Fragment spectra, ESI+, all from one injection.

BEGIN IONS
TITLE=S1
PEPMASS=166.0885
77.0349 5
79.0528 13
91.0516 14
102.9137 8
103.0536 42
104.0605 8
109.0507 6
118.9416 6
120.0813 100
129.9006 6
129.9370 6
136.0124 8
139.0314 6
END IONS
[M+H]+ of C9H11NO2, probably Phenylalanine, NC(Cc1ccccc1)C(=O)O. A better scan would help confirm this. RT = 1.6 min.
Chance of each structure for C9H11NO2 [M+H]+: Phenylalanine, NC(Cc1ccccc1)C(=O)O, p=0.78 | other, p=0.22
Annotated peaks: 120.0813 C8H10N+ phenylalanine immonium | 103.0536 C8H7+ loss of CH5NO2 | 79.0528 C6H7+ (piece *c1ccccc1)

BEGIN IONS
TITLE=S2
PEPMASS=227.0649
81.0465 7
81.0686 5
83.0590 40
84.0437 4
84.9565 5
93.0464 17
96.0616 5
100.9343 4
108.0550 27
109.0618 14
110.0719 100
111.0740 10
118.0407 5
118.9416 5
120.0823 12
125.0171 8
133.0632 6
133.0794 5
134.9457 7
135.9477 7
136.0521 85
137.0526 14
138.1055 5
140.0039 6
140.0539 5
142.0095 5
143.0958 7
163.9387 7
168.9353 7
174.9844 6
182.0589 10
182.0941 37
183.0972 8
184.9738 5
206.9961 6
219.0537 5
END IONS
By mass alone: 81.0465 C4H5N2+. Ranked ion formulas (unconfirmed): C9H11N2O5+, score 0.12. RT = 1.8 min

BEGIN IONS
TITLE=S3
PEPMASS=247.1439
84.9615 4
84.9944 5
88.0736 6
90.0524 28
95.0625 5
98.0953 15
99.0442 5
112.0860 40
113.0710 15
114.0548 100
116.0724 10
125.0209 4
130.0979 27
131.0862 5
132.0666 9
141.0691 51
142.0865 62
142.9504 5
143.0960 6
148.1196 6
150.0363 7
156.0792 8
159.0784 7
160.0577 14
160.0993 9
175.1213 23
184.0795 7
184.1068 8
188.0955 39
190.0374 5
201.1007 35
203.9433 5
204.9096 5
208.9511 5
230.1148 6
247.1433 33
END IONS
C9H19N4O4+; most likely C9H18N4O4 as [M+H]+. No structure assigned. RT = 2.2 min.
Chance of each structure for C9H18N4O4 [M+H]+: CCOC(=O)NC(CCCN=C(N)N)C(=O)O, p=0.11 | CC(O)C(=O)NC(CCCNC(=N)N)C(=O)O (in silico), p=0.04 | 3-hydroxypropionyl arginine, N=C(NCCCC(N)C(=O)O)NC(=O)CCO, p=0.04 | other, p=0.81
Annotated peaks: 247.1433 precursor | 230.1148 C9H16N3O4+ loss of NH3 | 160.0993 C7H14NO3+ loss of C2H5N3O | 159.0784 C6H11N2O3+ loss of C3H8N2O | 142.0865 C7H12NO2+ loss of C2H7N3O2 | 132.0666 C5H10NO3+ loss of C4H9N3O | 130.0979 C5H12N3O+ loss of C4H7NO3 | 116.0724 C5H10NO2+ loss of C4H9N3O2 | 114.0548 C5H8NO2+ loss of C4H11N3O2 | 113.0710 C5H9N2O+ loss of C4H10N2O3 | 112.0860 C5H10N3+ loss of C4H9NO4 | 99.0442 C5H7O2+ loss of C4H12N4O2 | 98.0953 C6H12N+ loss of C3H7N3O4 | 95.0625 C5H7N2+ loss of C4H12N2O4

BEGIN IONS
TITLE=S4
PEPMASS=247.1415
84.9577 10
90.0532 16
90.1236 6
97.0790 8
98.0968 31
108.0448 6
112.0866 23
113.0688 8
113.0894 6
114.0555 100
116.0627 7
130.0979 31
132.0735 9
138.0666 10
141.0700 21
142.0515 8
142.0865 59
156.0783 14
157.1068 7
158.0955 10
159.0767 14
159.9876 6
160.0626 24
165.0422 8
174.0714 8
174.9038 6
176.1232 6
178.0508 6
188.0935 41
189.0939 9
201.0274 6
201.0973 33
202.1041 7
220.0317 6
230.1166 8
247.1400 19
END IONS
Tentative composition C9H19N4O4+. RT = 2.2 min.
Chance of each structure for C9H18N4O4 [M+H]+: Octopine, CC(NC(CCCNC(=N)N)C(=O)O)C(=O)O, p=0.15 | other, p=0.85
Annotated peaks: 247.1400 precursor | 230.1166 C9H16N3O4+ loss of NH3 | 201.0973 C7H13N4O3+ loss of C2H6O | 188.0935 C8H14NO4+ loss of CH5N3 | 160.0626 C6H10NO4+ loss of C3H9N3 | 159.0767 C6H11N2O3+ loss of C3H8N2O | 156.0783 C6H10N3O2+ loss of C3H9NO2 | 142.0865 C7H12NO2+ loss of C2H7N3O2 | 142.0515 C6H8NO3+ loss of C3H11N3O | 138.0666 C6H8N3O+ loss of C3H11NO3 | 130.0979 C5H12N3O+ loss of C4H7NO3 | 114.0555 C5H8NO2+ loss of C4H11N3O2 | 112.0866 C5H10N3+ loss of C4H9NO4 | 108.0448 C6H6NO+ loss of C3H13N3O3 | 98.0968 C6H12N+ loss of C3H7N3O4

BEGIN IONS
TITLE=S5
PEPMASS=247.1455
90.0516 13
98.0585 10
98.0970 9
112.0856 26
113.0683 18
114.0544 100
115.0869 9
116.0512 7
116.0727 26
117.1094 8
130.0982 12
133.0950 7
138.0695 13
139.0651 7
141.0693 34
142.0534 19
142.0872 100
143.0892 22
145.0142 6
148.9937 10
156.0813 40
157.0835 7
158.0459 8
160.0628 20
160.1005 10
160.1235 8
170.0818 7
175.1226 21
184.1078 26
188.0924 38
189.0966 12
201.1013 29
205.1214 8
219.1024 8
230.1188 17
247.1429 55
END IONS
Mass differences fit NH3 to 230.1188, C3H9NO2 to 156.0813. Ranked ion formulas (unconfirmed): C14H19N2O2+, score 0.86. Assuming C14H19N2O2+: fragment formulas: 230.1188 C14H16NO2+, 205.1214 C13H17O2+, 201.1013 C12H13N2O+, 175.1226 C11H15N2+, 156.0813 C11H10N+, 142.0872 C7H12NO2+, 141.0693 C11H9+, 116.0727 C5H10NO2+, 116.0512 C8H6N+, 115.0869 C5H11N2O+, 114.0544 C5H8NO2+, 98.0970 C6H12N+. RT = 2.3 min

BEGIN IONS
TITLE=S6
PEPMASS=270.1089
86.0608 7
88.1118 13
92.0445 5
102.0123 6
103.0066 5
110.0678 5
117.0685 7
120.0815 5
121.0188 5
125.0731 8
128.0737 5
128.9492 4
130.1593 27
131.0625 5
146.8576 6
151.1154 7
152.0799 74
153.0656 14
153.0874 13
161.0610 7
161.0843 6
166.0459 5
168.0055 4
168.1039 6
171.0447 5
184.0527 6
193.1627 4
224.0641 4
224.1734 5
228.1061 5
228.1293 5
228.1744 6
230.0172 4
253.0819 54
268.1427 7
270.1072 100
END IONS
C9H17N3NaO5+; most likely C9H17N3O5 as [M+Na]+. No structure assigned. A better scan would help confirm this. RT = 2.5 min.
Annotated peaks: 270.1072 precursor | 253.0819 C9H14N2NaO5+ loss of NH3 | 224.0641 C7H11N3NaO4+ loss of C2H6O | 166.0459 C3H8N3O5+ loss of C6H9Na | 153.0874 C4H13N2O4+ loss of C5H4NNaO | 152.0799 C5H11N3NaO+ loss of C4H6O4 | 131.0625 C8H7N2+ loss of CH10NNaO5 | 125.0731 C6H9N2O+ loss of C3H8NNaO4 | 120.0815 C8H10N+ loss of CH7N2NaO5 | 110.0678 C3H9N3Na+ loss of C6H8O5 | 88.1118 C5H14N+ loss of C4H3N2NaO5 | 86.0608 C4H8NO+ loss of C5H9N2NaO4

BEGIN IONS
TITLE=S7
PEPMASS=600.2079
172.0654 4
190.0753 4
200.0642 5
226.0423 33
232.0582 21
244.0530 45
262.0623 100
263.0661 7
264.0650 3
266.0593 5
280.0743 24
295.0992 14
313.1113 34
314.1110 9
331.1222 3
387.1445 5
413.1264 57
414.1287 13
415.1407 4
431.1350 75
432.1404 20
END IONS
Ranked ion formulas (unconfirmed): C23H39NO15P+, score 0.15. RT = 3.0 min

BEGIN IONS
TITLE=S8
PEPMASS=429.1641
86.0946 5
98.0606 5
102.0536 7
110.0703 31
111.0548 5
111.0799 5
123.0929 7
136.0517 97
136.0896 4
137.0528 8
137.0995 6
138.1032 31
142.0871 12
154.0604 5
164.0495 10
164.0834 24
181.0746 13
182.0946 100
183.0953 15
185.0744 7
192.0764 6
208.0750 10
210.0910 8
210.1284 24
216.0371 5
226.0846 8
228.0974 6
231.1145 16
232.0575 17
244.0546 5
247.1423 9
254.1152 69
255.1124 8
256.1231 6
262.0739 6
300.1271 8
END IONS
By mass alone: 123.0929 C7H11N2+, 102.0536 C4H8NO2+. RT = 3.0 min

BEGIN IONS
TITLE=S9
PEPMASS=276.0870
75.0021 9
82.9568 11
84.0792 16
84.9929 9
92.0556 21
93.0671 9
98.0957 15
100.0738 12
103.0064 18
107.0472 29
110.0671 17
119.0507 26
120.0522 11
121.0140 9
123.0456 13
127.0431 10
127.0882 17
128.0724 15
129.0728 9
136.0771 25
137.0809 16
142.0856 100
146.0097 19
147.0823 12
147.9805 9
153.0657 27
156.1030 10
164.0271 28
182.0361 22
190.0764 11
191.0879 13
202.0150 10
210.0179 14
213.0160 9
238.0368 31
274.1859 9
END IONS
By mass alone: 98.0957 C6H12N+. RT = 3.1 min

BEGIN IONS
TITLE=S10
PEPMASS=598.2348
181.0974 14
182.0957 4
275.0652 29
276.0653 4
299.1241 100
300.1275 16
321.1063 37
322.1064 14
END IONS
Ranked ion formulas (unconfirmed): C24H40NO16+, score 0.33. RT = 3.1 min

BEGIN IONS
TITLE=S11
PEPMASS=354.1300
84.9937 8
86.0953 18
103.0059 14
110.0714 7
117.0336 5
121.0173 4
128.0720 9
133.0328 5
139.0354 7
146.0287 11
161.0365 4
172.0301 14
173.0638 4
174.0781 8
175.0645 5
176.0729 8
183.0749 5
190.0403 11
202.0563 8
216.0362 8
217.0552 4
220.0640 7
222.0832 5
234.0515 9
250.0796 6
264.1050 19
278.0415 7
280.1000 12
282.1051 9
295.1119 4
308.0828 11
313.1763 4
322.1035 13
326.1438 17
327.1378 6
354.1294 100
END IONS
C13H21N3NaO7+; most likely C13H21N3O7 as [M+Na]+. No structure assigned. This ion alone may not settle the call. RT = 3.3 min.
Annotated peaks: 354.1294 precursor | 322.1035 C12H17N3NaO6+ loss of CH4O | 282.1051 C10H17N3NaO5+ loss of C3H4O2 | 250.0796 C9H13N3NaO4+ loss of C4H8O3 | 220.0640 C11H10NO4+ loss of C2H11N2NaO3 | 183.0749 C6H12N2NaO3+ loss of C7H9NO4 | 176.0729 C10H10NO2+ loss of C3H11N2NaO5 | 174.0781 C7H12NO4+ loss of C6H9N2NaO3 | 128.0720 C6H10NO2+ | 117.0336 C8H5O+ | 110.0714 C5H8N3+ | 86.0953 C5H12N+ | 84.9937 C3HO3+

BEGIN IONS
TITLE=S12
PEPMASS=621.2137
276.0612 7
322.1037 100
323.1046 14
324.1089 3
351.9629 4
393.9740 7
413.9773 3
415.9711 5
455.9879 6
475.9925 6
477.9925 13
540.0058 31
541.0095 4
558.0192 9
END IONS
Tentative composition C34H34N2NaO8+. RT = 3.5 min

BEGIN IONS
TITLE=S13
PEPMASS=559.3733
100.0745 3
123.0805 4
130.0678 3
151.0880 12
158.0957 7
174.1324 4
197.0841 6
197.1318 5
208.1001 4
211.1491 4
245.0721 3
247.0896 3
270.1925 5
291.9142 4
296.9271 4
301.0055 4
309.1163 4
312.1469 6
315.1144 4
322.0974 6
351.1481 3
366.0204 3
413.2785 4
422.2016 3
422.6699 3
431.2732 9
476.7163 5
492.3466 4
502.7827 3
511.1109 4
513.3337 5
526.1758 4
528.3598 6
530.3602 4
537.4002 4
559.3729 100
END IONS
C30H52N2NaO6+; most likely C30H52N2O6 as [M+Na]+. No structure assigned. RT = 3.5 min

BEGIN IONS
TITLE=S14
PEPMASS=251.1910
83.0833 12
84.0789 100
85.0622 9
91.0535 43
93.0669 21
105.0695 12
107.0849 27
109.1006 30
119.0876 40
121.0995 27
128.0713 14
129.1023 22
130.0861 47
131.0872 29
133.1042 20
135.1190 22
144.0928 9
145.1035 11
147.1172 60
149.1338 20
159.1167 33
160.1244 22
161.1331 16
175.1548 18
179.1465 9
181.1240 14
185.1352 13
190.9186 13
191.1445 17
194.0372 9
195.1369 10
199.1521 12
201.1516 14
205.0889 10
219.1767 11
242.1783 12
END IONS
Not annotated. RT = 3.5 min

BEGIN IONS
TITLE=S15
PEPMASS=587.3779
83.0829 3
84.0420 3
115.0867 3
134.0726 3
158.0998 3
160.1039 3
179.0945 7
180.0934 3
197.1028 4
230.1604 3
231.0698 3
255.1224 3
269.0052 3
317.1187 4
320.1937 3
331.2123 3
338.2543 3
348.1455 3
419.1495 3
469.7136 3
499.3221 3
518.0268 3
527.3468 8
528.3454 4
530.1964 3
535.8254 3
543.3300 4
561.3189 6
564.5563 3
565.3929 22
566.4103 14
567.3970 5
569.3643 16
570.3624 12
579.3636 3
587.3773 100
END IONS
Tentative composition C30H52N4NaO6+. RT = 3.5 min

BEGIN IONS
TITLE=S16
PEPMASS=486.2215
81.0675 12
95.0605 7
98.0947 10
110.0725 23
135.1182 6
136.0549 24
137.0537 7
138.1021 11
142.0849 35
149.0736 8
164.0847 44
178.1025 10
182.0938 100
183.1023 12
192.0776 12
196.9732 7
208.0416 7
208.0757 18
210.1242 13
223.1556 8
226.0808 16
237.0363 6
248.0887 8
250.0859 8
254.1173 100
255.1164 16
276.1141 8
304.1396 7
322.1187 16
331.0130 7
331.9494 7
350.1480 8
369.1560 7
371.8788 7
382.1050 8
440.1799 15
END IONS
Mass differences fit C2H6O to 440.1799. By mass alone: 135.1182 C10H15+. RT = 3.6 min

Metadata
Acquired on: maXis
Run type: standard
Material: synthetic conjugated bile acid mixture (bile acids CA, CDCA, DCA, HDCA, UDCA, muricholic acids with amino acids)
Method: maXis Q-ToF LC-MS/MS
Dataset: Synthetic Conjugated Bile Acid Mixtures qtof
Tags: bile acids, synthesis, standards
